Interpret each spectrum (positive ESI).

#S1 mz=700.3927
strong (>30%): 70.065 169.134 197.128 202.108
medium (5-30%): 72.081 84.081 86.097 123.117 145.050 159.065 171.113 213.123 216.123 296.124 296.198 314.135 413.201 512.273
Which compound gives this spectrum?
Low-mass fragments fit 123.117 C9H15+, 86.097 C5H12N+, 84.081 C5H10N+, 72.081 C4H10N+, 70.065 C4H8N+. Commonly read as 86.097 (leucine or isoleucine immonium), 84.081 (lysine or pipecolate immonium), 70.065 (proline immonium), though other structures fit. No confident formula. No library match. RT = 2.4 min

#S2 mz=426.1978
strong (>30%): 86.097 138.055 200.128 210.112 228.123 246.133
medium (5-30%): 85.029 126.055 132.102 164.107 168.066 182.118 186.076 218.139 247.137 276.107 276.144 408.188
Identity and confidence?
Likely formula C17H31NO11 ([M+H]+, ion C17H32NO11+). Confidence 0.89. RT = 0.4 min.
Fragment ions: m/z 85.029 C4H5O2+; m/z 86.097 C5H12N+; m/z 126.055 C6H8NO2+; m/z 132.102 C6H14NO2+; m/z 138.055 C7H8NO2+; m/z 164.107 C10H14NO+; m/z 168.066 C8H10NO3+; m/z 182.118 C10H16NO2+; m/z 186.076 C8H12NO4+; m/z 200.128 C10H18NO3+; m/z 210.112 C11H16NO3+; m/z 218.139 C10H20NO4+; m/z 228.123 C11H18NO4+; m/z 246.133 C11H20NO5+; m/z 276.107 C11H18NO7+; m/z 276.144 C12H22NO6+; m/z 408.188 C17H30NO10+ (H2O lost)

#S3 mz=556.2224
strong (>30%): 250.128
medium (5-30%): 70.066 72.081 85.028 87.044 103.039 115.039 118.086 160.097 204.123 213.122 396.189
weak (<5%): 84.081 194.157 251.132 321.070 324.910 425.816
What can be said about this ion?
Formula candidates: C22H38NO15+ (83% of fragment height). Assuming C22H38NO15+: fragments: 396.189 C16H30NO10+, 250.128 C10H20NO6+, 204.123 C9H18NO4+, 160.097 C7H14NO3+, 115.039 C5H7O3+, 103.039 C4H7O3+, 87.044 C4H7O2+, 85.028 C4H5O2+. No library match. RT = 1.1 min

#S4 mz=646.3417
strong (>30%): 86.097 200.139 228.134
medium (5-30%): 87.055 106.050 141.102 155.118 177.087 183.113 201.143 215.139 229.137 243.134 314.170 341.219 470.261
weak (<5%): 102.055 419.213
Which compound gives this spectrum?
Likely formula C27H47N7O11 ([M+H]+, ion C27H48N7O11+). Confidence 0.82. RT = 2.1 min.
Fragment ions: m/z 86.097 C5H12N+; m/z 87.055 C3H7N2O+; m/z 102.055 C4H8NO2+; m/z 106.050 C3H8NO3+; m/z 141.102 C7H13N2O+; m/z 155.118 C8H15N2O+; m/z 177.087 C6H13N2O4+; m/z 183.113 C9H15N2O2+; m/z 200.139 C9H18N3O2+; m/z 215.139 C10H19N2O3+; m/z 228.134 C10H18N3O3+; m/z 314.170 C14H24N3O5+; m/z 419.213 C17H31N4O8+

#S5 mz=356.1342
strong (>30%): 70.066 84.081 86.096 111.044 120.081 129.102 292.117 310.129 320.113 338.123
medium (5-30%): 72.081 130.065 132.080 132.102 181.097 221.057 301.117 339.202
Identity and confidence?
Best ion formula, uncertain: C16H22NO8+. Confidence 0.85. RT = 1.1 min.
Fragment ions: m/z 70.066 C4H8N+; m/z 72.081 C4H10N+; m/z 84.081 C5H10N+; m/z 86.096 C5H12N+; m/z 111.044 C6H7O2+; m/z 120.081 C8H10N+; m/z 130.065 C9H8N+; m/z 132.080 C9H10N+; m/z 132.102 C6H14NO2+; m/z 292.117 C15H18NO5+ (CH2O2 + H2O lost); m/z 301.117 C13H19NO7+•; m/z 310.129 C15H20NO6+ (CH2O2 lost); m/z 320.113 C16H18NO6+ (2 H2O lost); m/z 338.123 C16H20NO7+ (H2O lost)

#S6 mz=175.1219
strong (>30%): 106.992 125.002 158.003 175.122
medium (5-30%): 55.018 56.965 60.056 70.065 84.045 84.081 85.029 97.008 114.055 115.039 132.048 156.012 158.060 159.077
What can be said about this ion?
Best ion formula, uncertain: C11H15N2+. May be an in-source fragment. Much of the strong signal is not assigned to this ion. RT = 0.8 min

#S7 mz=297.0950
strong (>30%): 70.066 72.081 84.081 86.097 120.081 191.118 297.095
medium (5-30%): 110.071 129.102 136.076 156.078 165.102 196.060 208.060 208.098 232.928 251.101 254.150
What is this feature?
Low-mass fragments fit 120.081 C8H10N+, 86.097 C5H12N+, 84.081 C5H10N+, 72.081 C4H10N+, 70.066 C4H8N+. Commonly read as 120.081 (phenylalanine immonium), 86.097 (leucine or isoleucine immonium), 84.081 (lysine or pipecolate immonium), though other structures fit. No confident formula. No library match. RT = 1.4 min

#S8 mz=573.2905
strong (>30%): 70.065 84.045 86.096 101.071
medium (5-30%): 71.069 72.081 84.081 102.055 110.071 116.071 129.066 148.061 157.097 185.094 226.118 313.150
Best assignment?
Low-mass fragments fit 116.071 C5H10NO2+, 102.055 C4H8NO2+, 101.071 C4H9N2O+, 86.096 C5H12N+, 84.081 C5H10N+, 84.045 C4H6NO+, 72.081 C4H10N+, 70.065 C4H8N+. Commonly read as 86.096 (leucine or isoleucine immonium), 84.045 (glutamate or glutamine fragment), 70.065 (proline immonium), though other structures fit. No confident formula. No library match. RT = 1.5 min

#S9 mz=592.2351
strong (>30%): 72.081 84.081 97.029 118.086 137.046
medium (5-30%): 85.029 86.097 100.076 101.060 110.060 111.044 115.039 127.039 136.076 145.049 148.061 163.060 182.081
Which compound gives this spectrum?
Low-mass fragments fit 136.076 C8H10NO+, 118.086 C5H12NO2+, 115.039 C5H7O3+, 101.060 C5H9O2+, 97.029 C5H5O2+, 86.097 C5H12N+, 85.029 C4H5O2+, 84.081 C5H10N+, 72.081 C4H10N+. Commonly read as 136.076 (tyrosine immonium), 86.097 (leucine or isoleucine immonium), 84.081 (lysine or pipecolate immonium), though other structures fit. No confident formula. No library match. RT = 0.4 min

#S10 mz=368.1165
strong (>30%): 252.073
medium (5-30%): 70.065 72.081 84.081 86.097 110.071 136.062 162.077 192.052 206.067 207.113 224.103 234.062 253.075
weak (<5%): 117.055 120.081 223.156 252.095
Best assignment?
Low-mass fragments fit 86.097 C5H12N+, 84.081 C5H10N+, 72.081 C4H10N+, 70.065 C4H8N+. No confident formula. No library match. RT = 0.8 min

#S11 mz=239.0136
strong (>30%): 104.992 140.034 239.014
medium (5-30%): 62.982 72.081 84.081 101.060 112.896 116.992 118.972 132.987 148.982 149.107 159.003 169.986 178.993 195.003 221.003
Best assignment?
Mass differences fit H2O to 221.003, C2H4O2 to 178.993, C6H8O6 to 62.982. Low-mass fragments fit 140.034 C6H6NO3+. No confident formula. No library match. RT = 0.3 min

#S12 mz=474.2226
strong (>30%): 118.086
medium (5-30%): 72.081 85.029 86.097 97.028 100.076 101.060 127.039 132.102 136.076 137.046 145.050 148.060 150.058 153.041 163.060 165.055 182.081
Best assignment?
Low-mass fragments fit 118.086 C5H12NO2+, 86.097 C5H12N+, 85.029 C4H5O2+, 72.081 C4H10N+. Commonly read as 86.097 (leucine or isoleucine immonium), though other structures fit. Formula candidates: C24H32N3O7+ (89% of fragment height). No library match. RT = 0.4 min

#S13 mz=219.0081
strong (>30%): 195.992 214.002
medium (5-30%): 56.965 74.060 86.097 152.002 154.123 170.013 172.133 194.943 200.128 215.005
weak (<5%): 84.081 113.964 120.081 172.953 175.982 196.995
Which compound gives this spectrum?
No confident formula. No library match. RT = 1.2 min

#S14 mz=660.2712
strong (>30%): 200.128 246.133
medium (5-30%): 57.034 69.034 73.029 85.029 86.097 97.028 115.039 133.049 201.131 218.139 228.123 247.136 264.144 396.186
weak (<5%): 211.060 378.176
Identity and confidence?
Formula candidates: C26H46NO18+ (97% of fragment height). Assuming C26H46NO18+: fragments: 396.186 C16H30NO10+, 378.176 C16H28NO9+, 264.144 C11H22NO6+, 246.133 C11H20NO5+, 228.123 C11H18NO4+, 218.139 C10H20NO4+, 211.060 C10H11O5+, 200.128 C10H18NO3+, 133.049 C5H9O4+, 115.039 C5H7O3+, 97.028 C5H5O2+, 85.029 C4H5O2+, 73.029 C3H5O2+, 69.034 C4H5O+, 57.034 C3H5O+. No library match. RT = 0.5 min

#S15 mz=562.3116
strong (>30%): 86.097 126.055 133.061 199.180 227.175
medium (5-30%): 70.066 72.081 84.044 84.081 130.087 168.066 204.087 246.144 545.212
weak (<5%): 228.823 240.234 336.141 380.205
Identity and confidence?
Low-mass fragments fit 130.087 C6H12NO2+, 86.097 C5H12N+, 84.081 C5H10N+, 84.044 C4H6NO+, 72.081 C4H10N+, 70.066 C4H8N+. Commonly read as 86.097 (leucine or isoleucine immonium), 84.081 (lysine or pipecolate immonium), 84.044 (glutamate or glutamine fragment), though other structures fit. No confident formula. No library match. RT = 1.1 min

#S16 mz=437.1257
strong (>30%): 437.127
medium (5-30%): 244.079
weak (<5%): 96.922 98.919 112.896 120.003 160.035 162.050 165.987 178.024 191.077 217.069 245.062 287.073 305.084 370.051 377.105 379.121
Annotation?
Best ion formula, uncertain: C15H26NaO13+. Confidence 0.66. RT = 0.3 min.
Fragment ions: m/z 217.069 C7H14NaO6+; m/z 245.062 C8H14NaO7+; m/z 287.073 C10H16NaO8+; m/z 305.084 C10H18NaO9+; m/z 377.105 C13H22NaO11+ (C2H4O2 lost); m/z 379.121 C13H24NaO11+ (C2H2O2 lost); m/z 437.127 C15H26NaO13+ precursor

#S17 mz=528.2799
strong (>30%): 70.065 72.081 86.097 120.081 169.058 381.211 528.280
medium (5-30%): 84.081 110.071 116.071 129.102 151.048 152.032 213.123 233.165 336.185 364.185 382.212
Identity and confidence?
Likely formula C25H39N5O6 ([M+Na]+, ion C25H39N5NaO6+). Confidence 0.86. RT = 2.4 min.
Fragment ions: m/z 70.065 C4H8N+; m/z 72.081 C4H10N+; m/z 84.081 C5H10N+; m/z 86.097 C5H12N+; m/z 110.071 C5H8N3+; m/z 116.071 C5H10NO2+; m/z 120.081 C8H10N+; m/z 129.102 C6H13N2O+; m/z 151.048 C5H8N2NaO2+; m/z 152.032 C5H7NNaO3+; m/z 169.058 C5H10N2NaO3+; m/z 213.123 C10H17N2O3+; m/z 233.165 C14H21N2O+; m/z 336.185 C10H27N5NaO6+; m/z 528.280 C25H39N5NaO6+ precursor

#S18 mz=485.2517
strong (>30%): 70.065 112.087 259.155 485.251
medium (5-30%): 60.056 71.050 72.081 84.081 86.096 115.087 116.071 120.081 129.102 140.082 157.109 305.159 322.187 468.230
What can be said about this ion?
[M+H]+ of C24H32N6O5; probably Arg-Phe-Tyr, NC(N)=NCCCC(N)C(=O)NC(Cc1ccccc1)C(=O)NC(Cc1ccc(O)cc1)C(=O)O or a near isomer. Confidence 0.75. RT = 1.7 min.
Fragment ions: m/z 70.065 C4H8N+; m/z 71.050 C4H7O+; m/z 72.081 C4H10N+; m/z 84.081 C5H10N+; m/z 86.096 C5H12N+; m/z 112.087 C5H10N3+; m/z 115.087 C5H11N2O+; m/z 116.071 C5H10NO2+; m/z 120.081 C8H10N+; m/z 129.102 C6H13N2O+; m/z 140.082 C6H10N3O+; m/z 157.109 C6H13N4O+; m/z 305.159 C15H21N4O3+; m/z 322.187 C15H24N5O3+; m/z 485.251 C24H33N6O5+ precursor
Candidates for C24H32N6O5 [M+H]+, with the chance of each: Arg-Phe-Tyr, NC(N)=NCCCC(N)C(=O)NC(Cc1ccccc1)C(=O)NC(Cc1ccc(O)cc1)C(=O)O, p=75%; something else, p=25%

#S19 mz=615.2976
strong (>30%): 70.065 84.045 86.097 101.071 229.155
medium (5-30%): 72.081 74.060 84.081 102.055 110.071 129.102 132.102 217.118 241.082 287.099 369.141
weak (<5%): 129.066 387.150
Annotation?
Likely formula C26H42N6O11 ([M+H]+, ion C26H43N6O11+). Confidence 0.90. RT = 1.7 min.
Fragment ions: m/z 70.065 C4H8N+; m/z 72.081 C4H10N+; m/z 74.060 C3H8NO+; m/z 84.045 C4H6NO+; m/z 84.081 C5H10N+; m/z 86.097 C5H12N+; m/z 101.071 C4H9N2O+; m/z 102.055 C4H8NO2+; m/z 110.071 C5H8N3+; m/z 129.066 C5H9N2O2+; m/z 129.102 C6H13N2O+; m/z 132.102 C6H14NO2+; m/z 217.118 C9H17N2O4+; m/z 229.155 C11H21N2O3+; m/z 387.150 C15H23N4O8+

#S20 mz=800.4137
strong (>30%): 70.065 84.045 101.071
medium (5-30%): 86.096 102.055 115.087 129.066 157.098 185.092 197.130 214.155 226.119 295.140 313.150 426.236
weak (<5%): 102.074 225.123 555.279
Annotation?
Likely formula C34H57N9O13 ([M+H]+, ion C34H58N9O13+). Confidence 0.78. RT = 2.4 min.
Fragment ions: m/z 70.065 C4H8N+; m/z 84.045 C4H6NO+; m/z 86.096 C5H12N+; m/z 101.071 C4H9N2O+; m/z 102.055 C4H8NO2+; m/z 115.087 C5H11N2O+; m/z 129.066 C5H9N2O2+; m/z 157.098 C7H13N2O2+; m/z 185.092 C8H13N2O3+; m/z 197.130 C10H17N2O2+; m/z 214.155 C10H20N3O2+; m/z 225.123 C11H17N2O3+; m/z 226.119 C10H16N3O3+

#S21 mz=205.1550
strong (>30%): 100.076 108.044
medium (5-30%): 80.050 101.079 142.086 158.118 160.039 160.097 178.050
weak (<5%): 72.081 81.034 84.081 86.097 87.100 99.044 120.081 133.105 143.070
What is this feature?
Best ion formula, uncertain: C9H21N2O3+. This spectrum alone may not be enough to confirm it. Confidence 0.82. RT = 0.6 min.
Fragment ions: m/z 80.050 C5H6N+; m/z 84.081 C5H10N+; m/z 86.097 C5H12N+; m/z 99.044 C5H7O2+; m/z 100.076 C5H10NO+; m/z 108.044 C6H6NO+ (C3H15NO2 lost); m/z 142.086 C7H12NO2+ (C2H9NO lost); m/z 158.118 C8H16NO2+ (CH5NO lost); m/z 160.097 C7H14NO3+ (C2H7N lost)

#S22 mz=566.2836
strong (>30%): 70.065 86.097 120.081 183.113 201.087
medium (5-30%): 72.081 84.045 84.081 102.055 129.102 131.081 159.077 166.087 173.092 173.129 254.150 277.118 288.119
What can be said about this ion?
Low-mass fragments fit 173.092 C7H13N2O3+, 131.081 C5H11N2O2+, 120.081 C8H10N+, 102.055 C4H8NO2+, 86.097 C5H12N+, 84.081 C5H10N+, 84.045 C4H6NO+, 72.081 C4H10N+, 70.065 C4H8N+. Commonly read as 120.081 (phenylalanine immonium), 86.097 (leucine or isoleucine immonium), 84.081 (lysine or pipecolate immonium), though other structures fit. No confident formula. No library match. RT = 2.4 min

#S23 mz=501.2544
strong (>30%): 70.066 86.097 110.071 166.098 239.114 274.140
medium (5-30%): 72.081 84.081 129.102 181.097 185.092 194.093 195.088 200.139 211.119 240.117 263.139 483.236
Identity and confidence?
Low-mass fragments fit 129.102 C6H13N2O+, 86.097 C5H12N+, 84.081 C5H10N+, 72.081 C4H10N+, 70.066 C4H8N+. Commonly read as 86.097 (leucine or isoleucine immonium), 70.066 (proline immonium), though other structures fit. No confident formula. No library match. RT = 1.6 min

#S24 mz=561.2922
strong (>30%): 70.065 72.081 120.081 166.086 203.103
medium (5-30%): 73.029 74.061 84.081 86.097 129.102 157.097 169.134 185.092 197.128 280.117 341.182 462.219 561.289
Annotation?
Low-mass fragments fit 169.134 C9H17N2O+, 129.102 C6H13N2O+, 120.081 C8H10N+, 86.097 C5H12N+, 84.081 C5H10N+, 74.061 C3H8NO+, 73.029 C3H5O2+, 72.081 C4H10N+, 70.065 C4H8N+. Commonly read as 120.081 (phenylalanine immonium), 86.097 (leucine or isoleucine immonium), 84.081 (lysine or pipecolate immonium), though other structures fit. No confident formula. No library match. RT = 0.5 min

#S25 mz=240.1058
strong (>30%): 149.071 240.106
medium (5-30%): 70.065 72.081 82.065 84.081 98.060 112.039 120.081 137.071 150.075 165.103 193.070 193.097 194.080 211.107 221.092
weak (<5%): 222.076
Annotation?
Likely formula C11H14N2O4 ([M+H]+, ion C11H15N2O4+). The selected precursor is its M+1 isotope peak. Confidence 0.77. RT = 0.9 min

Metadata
Source: Mus musculus
Instrument: Q Exactive
Preparation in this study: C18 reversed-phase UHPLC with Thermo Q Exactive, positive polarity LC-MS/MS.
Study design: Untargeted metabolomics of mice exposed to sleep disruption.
Strain: C57BL/6N
Treatment: sleep disruption (group not specified)
Method: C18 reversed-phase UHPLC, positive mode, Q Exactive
Study: ONR MouseStudy
